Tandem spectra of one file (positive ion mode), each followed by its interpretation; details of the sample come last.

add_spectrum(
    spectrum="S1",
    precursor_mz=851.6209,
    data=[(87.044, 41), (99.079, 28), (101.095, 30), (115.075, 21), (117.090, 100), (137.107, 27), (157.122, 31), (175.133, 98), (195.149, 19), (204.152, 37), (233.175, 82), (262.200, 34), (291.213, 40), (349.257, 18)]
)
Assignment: Small ions: 137.107 C8H13N2+, 115.075 C6H11O2+, 87.044 C4H7O2+. Formula: undetermined. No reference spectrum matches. tR 9.2 min.

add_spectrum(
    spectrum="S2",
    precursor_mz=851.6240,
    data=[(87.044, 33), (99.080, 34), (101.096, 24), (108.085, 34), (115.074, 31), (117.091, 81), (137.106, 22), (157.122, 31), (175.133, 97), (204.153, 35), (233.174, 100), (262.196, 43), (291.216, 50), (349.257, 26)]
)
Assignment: Small ions: 157.122 C9H17O2+, 137.106 C8H13N2+, 117.091 C6H13O2+, 99.080 C6H11O+, 87.044 C4H7O2+. Formula: undetermined. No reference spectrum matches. tR 9.2 min.

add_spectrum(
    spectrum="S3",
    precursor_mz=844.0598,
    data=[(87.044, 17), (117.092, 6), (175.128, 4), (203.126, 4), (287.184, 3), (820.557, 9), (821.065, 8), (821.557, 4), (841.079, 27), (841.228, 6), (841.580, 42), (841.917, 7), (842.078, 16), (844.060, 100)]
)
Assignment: Small ions: 87.044 C4H7O2+. Formula: undetermined. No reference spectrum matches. tR 9.2 min.

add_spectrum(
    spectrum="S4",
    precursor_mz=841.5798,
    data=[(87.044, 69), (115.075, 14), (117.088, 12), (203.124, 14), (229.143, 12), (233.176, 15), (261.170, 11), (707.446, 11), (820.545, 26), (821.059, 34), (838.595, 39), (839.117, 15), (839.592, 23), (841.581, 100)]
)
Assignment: Small ions: 115.075 C6H11O2+, 87.044 C4H7O2+. Formula: undetermined. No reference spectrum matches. tR 9.2 min.

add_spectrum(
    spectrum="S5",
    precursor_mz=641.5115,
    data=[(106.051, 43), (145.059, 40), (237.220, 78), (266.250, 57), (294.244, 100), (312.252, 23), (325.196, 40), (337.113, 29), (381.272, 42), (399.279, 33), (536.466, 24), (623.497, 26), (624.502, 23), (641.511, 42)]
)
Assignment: Composition C36H69N2O7+; not identified further. Class: Carboxylic acids and derivatives. (p = 1.00). tR 9.2 min.
Peaks:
641.511 = C36H69N2O7+ precursor
624.502 = C36H68N2O6+•
623.497 = C36H67N2O6+ (loss of H2O)
536.466 = C33H62NO4+
381.272 = C21H37N2O4+
325.196 = C13H29N2O7+
312.252 = C18H34NO3+
237.220 = C16H29O+
145.059 = C5H9N2O3+

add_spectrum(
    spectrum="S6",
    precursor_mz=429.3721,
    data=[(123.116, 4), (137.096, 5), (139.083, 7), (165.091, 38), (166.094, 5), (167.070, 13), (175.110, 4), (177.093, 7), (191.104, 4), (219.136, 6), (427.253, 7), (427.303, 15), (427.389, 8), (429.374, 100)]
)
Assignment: Small ions: 167.070 C9H11O3+, 137.096 C9H13O+, 123.116 C9H15+. Formula: undetermined. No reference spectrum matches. tR 9.2 min.

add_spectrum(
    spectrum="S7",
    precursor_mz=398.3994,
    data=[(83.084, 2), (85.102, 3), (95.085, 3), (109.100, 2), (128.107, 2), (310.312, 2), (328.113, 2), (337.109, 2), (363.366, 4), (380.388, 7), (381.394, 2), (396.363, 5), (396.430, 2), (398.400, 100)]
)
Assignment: Mass differences fit H2O to 380.388. Small ions: 128.107 C7H14NO+, 95.085 C7H11+, 85.102 C6H13+. Formula: undetermined. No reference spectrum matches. tR 9.2 min.

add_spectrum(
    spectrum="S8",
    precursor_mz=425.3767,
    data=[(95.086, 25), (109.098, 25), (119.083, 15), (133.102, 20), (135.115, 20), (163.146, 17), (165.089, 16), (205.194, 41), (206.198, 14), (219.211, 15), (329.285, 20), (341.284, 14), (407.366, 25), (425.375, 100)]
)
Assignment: Composition C30H49O+; not identified further. tR 9.3 min.

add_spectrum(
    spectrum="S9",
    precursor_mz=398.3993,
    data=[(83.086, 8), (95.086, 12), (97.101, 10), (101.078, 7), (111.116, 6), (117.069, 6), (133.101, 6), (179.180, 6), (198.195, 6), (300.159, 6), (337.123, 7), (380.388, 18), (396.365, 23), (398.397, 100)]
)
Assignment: Tentative composition C25H52NO2+. tR 9.3 min.

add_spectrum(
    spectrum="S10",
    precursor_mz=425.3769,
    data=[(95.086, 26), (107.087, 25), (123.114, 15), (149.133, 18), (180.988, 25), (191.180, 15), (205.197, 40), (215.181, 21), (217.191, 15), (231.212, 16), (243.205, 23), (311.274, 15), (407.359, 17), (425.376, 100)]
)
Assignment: Composition C30H49O+; not identified further. tR 9.3 min.

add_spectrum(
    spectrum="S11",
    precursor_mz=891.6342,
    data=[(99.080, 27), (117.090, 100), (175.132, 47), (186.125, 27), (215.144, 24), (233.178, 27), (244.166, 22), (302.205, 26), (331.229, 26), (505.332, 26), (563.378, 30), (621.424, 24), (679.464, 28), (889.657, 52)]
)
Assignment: Formula: undetermined. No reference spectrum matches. tR 9.3 min.

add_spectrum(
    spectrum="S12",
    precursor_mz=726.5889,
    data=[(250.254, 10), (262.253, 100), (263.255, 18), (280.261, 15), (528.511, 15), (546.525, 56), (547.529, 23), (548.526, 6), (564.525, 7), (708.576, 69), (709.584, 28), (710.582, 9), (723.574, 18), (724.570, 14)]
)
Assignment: A weak lead: HexCer 36:2;O2, C42H79NO8, [M+H]+. (p = 0.64). tR 9.3 min.
Peaks:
709.584 = C42H79NO7+•
708.576 = C42H78NO7+ (loss of H2O)
528.511 = C36H66NO+
280.261 = C18H34NO+
262.253 = C18H32N+

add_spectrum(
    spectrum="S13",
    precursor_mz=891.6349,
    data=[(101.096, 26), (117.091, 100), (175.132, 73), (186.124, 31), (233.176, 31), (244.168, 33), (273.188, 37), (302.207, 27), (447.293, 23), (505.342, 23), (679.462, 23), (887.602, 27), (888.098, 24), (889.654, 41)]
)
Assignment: Small ions: 117.091 C6H13O2+. Formula: undetermined. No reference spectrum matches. tR 9.3 min.

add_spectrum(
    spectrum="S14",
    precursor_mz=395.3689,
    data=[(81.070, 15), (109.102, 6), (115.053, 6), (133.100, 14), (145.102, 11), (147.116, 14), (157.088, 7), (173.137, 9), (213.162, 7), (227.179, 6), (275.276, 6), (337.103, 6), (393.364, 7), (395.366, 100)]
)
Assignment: Tentative composition C29H47+. A better scan would help confirm this. tR 9.3 min.

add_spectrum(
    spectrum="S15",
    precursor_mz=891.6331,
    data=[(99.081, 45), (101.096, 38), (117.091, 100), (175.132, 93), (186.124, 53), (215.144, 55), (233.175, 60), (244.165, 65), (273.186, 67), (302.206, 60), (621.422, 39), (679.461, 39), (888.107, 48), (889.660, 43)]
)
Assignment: Small ions: 117.091 C6H13O2+. Formula: undetermined. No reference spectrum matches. tR 9.3 min.

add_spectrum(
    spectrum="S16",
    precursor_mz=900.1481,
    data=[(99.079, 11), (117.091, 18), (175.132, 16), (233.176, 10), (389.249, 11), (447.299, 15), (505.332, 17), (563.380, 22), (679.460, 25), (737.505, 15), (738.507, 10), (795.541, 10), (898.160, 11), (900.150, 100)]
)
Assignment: Small ions: 117.091 C6H13O2+. Formula: undetermined. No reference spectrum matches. tR 9.3 min.

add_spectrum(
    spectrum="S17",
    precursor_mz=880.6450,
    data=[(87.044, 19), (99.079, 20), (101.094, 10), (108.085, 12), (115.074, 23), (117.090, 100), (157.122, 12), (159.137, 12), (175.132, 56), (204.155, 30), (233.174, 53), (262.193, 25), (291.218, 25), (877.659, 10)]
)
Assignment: Small ions: 157.122 C9H17O2+, 87.044 C4H7O2+. Formula: undetermined. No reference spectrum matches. tR 9.3 min.

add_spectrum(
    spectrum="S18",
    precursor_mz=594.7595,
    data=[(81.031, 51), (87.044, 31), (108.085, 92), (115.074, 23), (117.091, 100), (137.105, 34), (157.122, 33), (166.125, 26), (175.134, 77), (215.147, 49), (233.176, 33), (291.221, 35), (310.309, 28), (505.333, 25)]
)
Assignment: Small ions: 157.122 C9H17O2+, 117.091 C6H13O2+, 87.044 C4H7O2+. Formula: undetermined. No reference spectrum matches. tR 9.4 min.

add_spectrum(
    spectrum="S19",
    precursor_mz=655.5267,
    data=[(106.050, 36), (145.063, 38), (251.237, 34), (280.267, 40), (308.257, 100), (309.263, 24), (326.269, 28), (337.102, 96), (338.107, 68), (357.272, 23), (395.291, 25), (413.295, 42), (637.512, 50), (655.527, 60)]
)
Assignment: Composition C37H71N2O7+; not identified further. A better scan would help confirm this. tR 9.4 min.

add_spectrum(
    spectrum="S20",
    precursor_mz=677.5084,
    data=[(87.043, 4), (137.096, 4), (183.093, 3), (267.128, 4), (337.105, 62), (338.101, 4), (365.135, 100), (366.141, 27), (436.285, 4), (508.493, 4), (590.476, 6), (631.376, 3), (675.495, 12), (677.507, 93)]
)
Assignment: Tentative composition C37H70N2NaO7+. tR 9.4 min.

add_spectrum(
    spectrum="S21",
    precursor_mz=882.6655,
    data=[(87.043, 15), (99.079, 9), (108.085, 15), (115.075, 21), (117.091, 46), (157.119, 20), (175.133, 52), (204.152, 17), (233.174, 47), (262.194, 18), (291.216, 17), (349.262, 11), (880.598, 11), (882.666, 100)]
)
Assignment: Small ions: 117.091 C6H13O2+, 87.043 C4H7O2+. Formula: undetermined. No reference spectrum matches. tR 9.4 min.

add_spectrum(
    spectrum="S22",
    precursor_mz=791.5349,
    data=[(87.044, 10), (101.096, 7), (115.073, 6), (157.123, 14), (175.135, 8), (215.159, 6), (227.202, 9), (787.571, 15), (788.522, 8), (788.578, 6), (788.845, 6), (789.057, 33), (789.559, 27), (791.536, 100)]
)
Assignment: Small ions: 101.096 C6H13O+, 87.044 C4H7O2+. Formula: undetermined. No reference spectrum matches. tR 9.5 min.

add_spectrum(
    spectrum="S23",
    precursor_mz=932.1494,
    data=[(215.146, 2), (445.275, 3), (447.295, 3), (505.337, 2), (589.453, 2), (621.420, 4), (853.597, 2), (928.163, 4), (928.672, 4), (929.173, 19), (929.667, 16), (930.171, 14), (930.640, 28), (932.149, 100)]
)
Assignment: Formula: undetermined. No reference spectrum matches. tR 9.5 min.

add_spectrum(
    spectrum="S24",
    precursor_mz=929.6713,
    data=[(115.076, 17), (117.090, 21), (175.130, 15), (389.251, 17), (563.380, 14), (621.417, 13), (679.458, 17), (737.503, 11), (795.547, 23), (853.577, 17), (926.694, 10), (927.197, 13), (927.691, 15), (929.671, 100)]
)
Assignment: Small ions: 115.076 C6H11O2+. Formula: undetermined. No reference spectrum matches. tR 9.5 min.

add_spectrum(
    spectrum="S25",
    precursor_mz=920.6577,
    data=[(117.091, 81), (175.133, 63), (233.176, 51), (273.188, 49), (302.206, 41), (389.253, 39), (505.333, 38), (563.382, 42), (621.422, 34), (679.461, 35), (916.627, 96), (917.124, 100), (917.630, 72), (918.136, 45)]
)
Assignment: Small ions: 117.091 C6H13O2+. Formula: undetermined. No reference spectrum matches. tR 9.5 min.

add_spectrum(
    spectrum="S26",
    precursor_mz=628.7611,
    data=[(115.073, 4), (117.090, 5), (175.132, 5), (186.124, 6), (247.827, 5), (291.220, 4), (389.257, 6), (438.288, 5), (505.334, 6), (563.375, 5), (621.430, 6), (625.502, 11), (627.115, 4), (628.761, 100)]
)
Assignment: Likely inorganic or metal-containing ion. A better scan would help confirm this. (p = 0.78). tR 9.5 min.

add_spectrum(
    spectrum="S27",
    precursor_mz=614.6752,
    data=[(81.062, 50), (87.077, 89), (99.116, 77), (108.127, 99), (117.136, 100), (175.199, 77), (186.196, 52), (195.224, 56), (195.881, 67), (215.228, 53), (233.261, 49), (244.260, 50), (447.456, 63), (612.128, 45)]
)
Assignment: Small ions: 99.116 C7H15+. Formula: undetermined. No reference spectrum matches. tR 9.6 min.

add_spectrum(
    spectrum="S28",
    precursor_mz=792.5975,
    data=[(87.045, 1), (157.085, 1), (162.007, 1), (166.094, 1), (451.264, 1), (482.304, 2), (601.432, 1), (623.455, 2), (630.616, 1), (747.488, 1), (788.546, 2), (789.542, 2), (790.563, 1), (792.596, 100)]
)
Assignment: Tentative composition C44H83NNaO9+. This ion alone may not settle the call. tR 9.7 min.

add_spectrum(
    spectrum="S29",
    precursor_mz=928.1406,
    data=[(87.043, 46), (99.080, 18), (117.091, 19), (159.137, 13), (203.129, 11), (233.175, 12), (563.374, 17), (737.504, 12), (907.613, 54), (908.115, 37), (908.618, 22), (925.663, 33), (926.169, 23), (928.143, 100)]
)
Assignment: Small ions: 117.091 C6H13O2+, 99.080 C6H11O+, 87.043 C4H7O2+. Formula: undetermined. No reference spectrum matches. tR 9.7 min.

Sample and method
Species: Homo sapiens
Mass spectrometer: maXis
Preparation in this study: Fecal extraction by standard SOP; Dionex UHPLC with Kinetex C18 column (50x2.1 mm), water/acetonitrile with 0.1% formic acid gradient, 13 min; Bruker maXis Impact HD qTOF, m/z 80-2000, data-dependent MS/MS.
This injection: material: feces
Data set: Danone fermentation study
